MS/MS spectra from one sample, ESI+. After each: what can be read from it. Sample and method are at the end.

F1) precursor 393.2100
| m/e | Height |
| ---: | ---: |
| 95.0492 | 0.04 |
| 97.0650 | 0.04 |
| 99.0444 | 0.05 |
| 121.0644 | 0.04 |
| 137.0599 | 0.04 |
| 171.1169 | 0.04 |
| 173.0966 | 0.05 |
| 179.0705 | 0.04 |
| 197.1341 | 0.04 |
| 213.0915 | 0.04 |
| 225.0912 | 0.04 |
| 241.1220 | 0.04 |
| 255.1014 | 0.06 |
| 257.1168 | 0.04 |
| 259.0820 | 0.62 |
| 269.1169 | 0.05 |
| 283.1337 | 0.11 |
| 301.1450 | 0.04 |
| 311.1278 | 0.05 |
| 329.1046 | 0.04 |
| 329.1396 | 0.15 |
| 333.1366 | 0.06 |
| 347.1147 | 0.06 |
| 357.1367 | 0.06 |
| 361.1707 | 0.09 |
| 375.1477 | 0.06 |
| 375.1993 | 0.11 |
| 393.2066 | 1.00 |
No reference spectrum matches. No formula scored well. Precursor loses H2O to 375.1993. Low-mass fragments fit 171.1169 C13H15+, 99.0444 C5H7O2+, 97.0650 C6H9O+, 95.0492 C6H7O+. Retention time: 4.3 min.

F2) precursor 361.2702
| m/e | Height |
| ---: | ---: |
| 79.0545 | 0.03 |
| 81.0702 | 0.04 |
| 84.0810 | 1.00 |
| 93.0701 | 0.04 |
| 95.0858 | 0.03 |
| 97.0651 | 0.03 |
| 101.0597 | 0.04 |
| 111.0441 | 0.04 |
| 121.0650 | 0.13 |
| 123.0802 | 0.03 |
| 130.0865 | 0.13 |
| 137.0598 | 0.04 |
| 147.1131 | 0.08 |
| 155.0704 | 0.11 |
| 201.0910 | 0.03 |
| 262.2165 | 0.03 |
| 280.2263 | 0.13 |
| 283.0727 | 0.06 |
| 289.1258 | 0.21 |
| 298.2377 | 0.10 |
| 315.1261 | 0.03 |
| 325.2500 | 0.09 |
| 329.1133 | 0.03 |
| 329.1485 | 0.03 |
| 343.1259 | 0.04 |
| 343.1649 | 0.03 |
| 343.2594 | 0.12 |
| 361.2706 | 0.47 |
Ion formula probably C18H37N2O5+. Retention time: 4.3 min.
Annotated peaks: m/z 81.0702 C6H9+; m/z 84.0810 C5H10N+; m/z 121.0650 C8H9O+; m/z 130.0865 C6H12NO2+; m/z 147.1131 C6H15N2O2+; m/z 155.0704 C8H11O3+; m/z 298.2377 C17H32NO3+; m/z 325.2500 C18H33N2O3+; m/z 343.2594 C18H35N2O4+; m/z 361.2706 precursor
Ranked candidates for C18H36N2O5 [M+H]+: OCC1NC(CCCCCCC(O)C(O)C2CCCCN2)C(O)C1O (10%); not listed (90%)

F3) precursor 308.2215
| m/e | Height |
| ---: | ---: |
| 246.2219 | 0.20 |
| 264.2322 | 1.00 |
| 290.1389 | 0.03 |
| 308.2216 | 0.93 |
Ion formula probably C18H30NO3+. Retention time: 4.3 min.
Annotated peaks: m/z 246.2219 C17H28N+; m/z 264.2322 C17H30NO+; m/z 308.2216 precursor

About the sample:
Species: Pseudo-nitzschia delicatissima
MS platform: Q-Exactive
Extract: unfiltered
Material: culture dissolved organic matter
Data set: Pseudonitzschia Metabolomes
